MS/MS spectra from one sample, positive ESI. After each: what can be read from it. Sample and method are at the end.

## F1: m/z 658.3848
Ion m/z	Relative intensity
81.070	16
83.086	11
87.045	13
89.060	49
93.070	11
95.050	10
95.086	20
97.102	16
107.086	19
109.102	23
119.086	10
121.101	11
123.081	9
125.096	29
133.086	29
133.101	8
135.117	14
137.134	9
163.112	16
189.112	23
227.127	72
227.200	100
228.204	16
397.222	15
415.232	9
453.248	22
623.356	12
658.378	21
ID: By mass alone: 163.112 C11H15O+, 135.117 C10H15+, 133.101 C10H13+, 133.086 C6H13O3+, 125.096 C8H13O+, 123.081 C8H11O+, 121.101 C9H13+, 119.086 C9H11+, 109.102 C8H13+, 107.086 C8H11+, 97.102 C7H13+, 95.086 C7H11+, 95.050 C6H7O+, 93.070 C7H9+, 89.060 C4H9O2+, 87.045 C4H7O2+, 83.086 C6H11+, 81.070 C6H9+. Retention time: 306 s.

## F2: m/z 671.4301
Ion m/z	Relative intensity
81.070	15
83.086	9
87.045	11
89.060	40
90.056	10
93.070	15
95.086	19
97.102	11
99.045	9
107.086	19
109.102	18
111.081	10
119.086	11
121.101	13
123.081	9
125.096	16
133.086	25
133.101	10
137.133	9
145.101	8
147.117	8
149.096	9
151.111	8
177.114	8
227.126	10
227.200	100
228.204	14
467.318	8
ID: By mass alone: 149.096 C10H13O+, 147.117 C11H15+, 145.101 C11H13+, 137.133 C10H17+, 133.101 C10H13+, 133.086 C6H13O3+, 125.096 C8H13O+, 123.081 C8H11O+, 121.101 C9H13+, 119.086 C9H11+, 111.081 C7H11O+, 109.102 C8H13+, 107.086 C8H11+, 99.045 C5H7O2+, 97.102 C7H13+, 95.086 C7H11+, 93.070 C7H9+, 90.056 C3H8NO2+, 89.060 C4H9O2+, 87.045 C4H7O2+, 83.086 C6H11+, 81.070 C6H9+. Retention time: 311 s.

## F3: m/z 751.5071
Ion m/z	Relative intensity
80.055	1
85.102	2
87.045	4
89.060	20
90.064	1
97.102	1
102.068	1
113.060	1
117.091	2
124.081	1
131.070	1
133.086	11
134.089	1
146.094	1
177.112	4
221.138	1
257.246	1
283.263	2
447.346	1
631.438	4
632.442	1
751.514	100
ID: By mass alone: 133.086 C6H13O3+, 117.091 C6H13O2+, 89.060 C4H9O2+, 87.045 C4H7O2+, 85.102 C6H13+. Retention time: 331 s.

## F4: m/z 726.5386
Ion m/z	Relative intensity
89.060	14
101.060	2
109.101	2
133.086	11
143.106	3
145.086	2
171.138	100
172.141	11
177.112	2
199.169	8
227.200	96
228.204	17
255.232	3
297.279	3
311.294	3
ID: Ion formula probably C37H76NO12+. This scan alone may not settle the call. Retention time: 353 s.
Peaks:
89.060 C4H9O2+
133.086 C6H13O3+
171.138 C10H19O2+
199.169 C12H23O2+
227.200 C14H27O2+

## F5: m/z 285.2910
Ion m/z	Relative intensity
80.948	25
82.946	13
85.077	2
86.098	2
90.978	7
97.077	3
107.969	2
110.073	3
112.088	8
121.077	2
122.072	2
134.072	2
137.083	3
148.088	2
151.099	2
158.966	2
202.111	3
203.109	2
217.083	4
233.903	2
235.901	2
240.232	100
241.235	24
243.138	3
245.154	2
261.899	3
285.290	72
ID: Tentatively N-[3-(Dimethylamino)propyl]dodecanamide, CCCCCCCCCCCC(=O)NCCCN(C)C or a related isomer (C17H36N2O, [M+H]+). Retention time: 457 s.
Peaks:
240.232 C15H30NO+
285.290 precursor
Candidates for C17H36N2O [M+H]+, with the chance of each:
0.66 N-[3-(Dimethylamino)propyl]dodecanamide, CCCCCCCCCCCC(=O)NCCCN(C)C
0.34 none of these

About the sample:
Listed for the study as a whole: Homo sapiens, environmental samples
MS platform: Orbitrap (Q-Exactive)
Preparation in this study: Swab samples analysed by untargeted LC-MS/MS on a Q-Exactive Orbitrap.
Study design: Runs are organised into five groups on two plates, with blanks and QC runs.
Material: swab
